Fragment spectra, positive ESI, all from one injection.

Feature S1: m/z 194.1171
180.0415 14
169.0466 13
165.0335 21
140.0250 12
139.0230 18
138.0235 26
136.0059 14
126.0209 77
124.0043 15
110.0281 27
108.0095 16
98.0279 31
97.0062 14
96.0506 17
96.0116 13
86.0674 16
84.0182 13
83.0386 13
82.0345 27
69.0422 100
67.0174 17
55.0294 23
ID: Best ion formula, uncertain: C11H16NO2+. A better scan would help confirm this. Much of the strong signal is not assigned to this ion. Observed at 89 s.

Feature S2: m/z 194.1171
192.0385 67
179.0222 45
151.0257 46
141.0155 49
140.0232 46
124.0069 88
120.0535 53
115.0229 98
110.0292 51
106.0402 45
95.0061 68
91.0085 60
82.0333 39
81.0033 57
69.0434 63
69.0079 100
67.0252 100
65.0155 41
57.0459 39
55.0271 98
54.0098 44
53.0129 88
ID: Best ion formula, uncertain: C11H16NO2+. Much of the strong signal is not assigned to this ion. Observed at 89 s.

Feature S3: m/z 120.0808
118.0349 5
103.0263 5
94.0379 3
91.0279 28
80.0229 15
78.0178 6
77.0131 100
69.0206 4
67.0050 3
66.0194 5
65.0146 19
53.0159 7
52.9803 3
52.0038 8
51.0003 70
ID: Best ion formula, uncertain: C8H10N+. A better scan would help confirm this. Much of the strong signal is not assigned to this ion. Observed at 91 s.

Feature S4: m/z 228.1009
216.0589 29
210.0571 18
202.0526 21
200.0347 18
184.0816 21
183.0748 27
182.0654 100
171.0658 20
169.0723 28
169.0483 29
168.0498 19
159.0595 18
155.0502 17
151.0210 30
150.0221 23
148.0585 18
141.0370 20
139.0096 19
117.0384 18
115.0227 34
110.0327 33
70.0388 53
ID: Best ion formula, uncertain: C14H14NO2+. A better scan would help confirm this. Much of the strong signal is not assigned to this ion. Observed at 91 s.

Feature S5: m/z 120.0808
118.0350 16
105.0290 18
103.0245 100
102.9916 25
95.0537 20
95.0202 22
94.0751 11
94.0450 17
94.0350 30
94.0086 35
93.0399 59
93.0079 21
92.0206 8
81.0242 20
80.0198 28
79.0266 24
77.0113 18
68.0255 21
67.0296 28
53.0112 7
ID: Best ion formula, uncertain: C8H10N+. A better scan would help confirm this. Observed at 92 s.

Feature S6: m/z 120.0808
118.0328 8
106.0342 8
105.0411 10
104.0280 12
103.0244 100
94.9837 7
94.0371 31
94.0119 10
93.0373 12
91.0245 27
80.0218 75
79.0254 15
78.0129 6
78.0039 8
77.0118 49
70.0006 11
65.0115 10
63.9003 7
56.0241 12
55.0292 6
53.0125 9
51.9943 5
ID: Best ion formula, uncertain: C8H10N+. A better scan would help confirm this. Much of the strong signal is not assigned to this ion. Observed at 92 s.

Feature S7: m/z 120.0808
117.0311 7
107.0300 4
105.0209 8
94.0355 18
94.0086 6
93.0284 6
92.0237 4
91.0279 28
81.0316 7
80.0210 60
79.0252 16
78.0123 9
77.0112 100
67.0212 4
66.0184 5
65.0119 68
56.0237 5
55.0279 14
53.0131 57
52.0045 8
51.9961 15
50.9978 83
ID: Best ion formula, uncertain: C8H10N+. A better scan would help confirm this. Much of the strong signal is not assigned to this ion. Observed at 92 s.

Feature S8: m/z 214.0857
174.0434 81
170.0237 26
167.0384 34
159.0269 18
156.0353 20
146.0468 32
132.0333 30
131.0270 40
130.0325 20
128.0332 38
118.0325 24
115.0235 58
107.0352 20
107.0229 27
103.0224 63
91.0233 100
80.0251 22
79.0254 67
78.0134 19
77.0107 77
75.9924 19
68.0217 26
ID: No formula scored well. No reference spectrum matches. Observed at 93 s.

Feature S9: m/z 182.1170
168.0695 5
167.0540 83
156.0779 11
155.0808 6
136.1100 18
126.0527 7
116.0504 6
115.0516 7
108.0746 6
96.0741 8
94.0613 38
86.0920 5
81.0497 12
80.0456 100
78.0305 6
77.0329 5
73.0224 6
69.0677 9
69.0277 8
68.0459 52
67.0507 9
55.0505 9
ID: Best ion formula, uncertain: C10H16NO2+. Much of the strong signal is not assigned to this ion. Observed at 94 s.

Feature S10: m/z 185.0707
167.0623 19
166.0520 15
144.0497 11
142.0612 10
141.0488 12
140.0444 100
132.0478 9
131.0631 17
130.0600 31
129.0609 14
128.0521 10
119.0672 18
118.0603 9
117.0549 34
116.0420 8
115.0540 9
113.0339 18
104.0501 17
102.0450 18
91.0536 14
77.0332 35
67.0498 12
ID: Likely formula C11H8N2O ([M+H]+, ion C11H9N2O+). Much of the strong signal is not assigned to this ion. Observed at 94 s.

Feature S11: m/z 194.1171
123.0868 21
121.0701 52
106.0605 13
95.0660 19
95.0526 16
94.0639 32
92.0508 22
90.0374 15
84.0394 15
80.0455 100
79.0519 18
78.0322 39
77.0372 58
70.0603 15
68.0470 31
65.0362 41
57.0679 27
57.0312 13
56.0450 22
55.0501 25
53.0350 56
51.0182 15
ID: Likely formula C11H15NO2 ([M+H]+, ion C11H16NO2+). Much of the strong signal is not assigned to this ion. Observed at 94 s.

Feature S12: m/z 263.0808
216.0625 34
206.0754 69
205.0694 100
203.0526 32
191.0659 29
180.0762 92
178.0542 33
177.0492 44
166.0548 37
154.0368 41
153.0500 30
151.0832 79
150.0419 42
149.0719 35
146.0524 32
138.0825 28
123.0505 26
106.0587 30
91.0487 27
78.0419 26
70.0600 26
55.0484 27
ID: Best ion formula, uncertain: C14H12N2NaO2+. Another ion of the same compound would help confirm this. Much of the strong signal is not assigned to this ion. Observed at 96 s.

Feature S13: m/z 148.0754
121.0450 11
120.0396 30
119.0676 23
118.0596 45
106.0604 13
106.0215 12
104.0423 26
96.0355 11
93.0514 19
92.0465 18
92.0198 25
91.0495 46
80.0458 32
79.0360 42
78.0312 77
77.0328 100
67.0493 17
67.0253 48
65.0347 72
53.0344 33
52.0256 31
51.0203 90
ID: Best ion formula, uncertain: C9H10NO+. Much of the strong signal is not assigned to this ion. Observed at 96 s.

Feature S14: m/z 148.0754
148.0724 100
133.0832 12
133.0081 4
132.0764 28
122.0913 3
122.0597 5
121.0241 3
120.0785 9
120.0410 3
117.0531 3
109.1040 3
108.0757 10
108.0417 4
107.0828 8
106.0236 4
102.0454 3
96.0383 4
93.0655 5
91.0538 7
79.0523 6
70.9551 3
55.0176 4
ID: Fragments with one fitting formula: 55.0176 C3H3O+. No formula scored well. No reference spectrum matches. Observed at 97 s.

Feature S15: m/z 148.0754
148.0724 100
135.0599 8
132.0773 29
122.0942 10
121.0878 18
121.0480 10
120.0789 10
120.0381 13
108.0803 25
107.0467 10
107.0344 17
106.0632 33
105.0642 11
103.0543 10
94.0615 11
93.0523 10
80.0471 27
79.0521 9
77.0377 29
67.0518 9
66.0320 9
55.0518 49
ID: Precursor loses CH3NO to 103.0543. Fragments with one fitting formula: 103.0543 C8H7+. No formula scored well. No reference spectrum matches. Observed at 97 s.

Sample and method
Organism or sample type: Antarctic bacteria
MS platform: Agilent QTOF
Data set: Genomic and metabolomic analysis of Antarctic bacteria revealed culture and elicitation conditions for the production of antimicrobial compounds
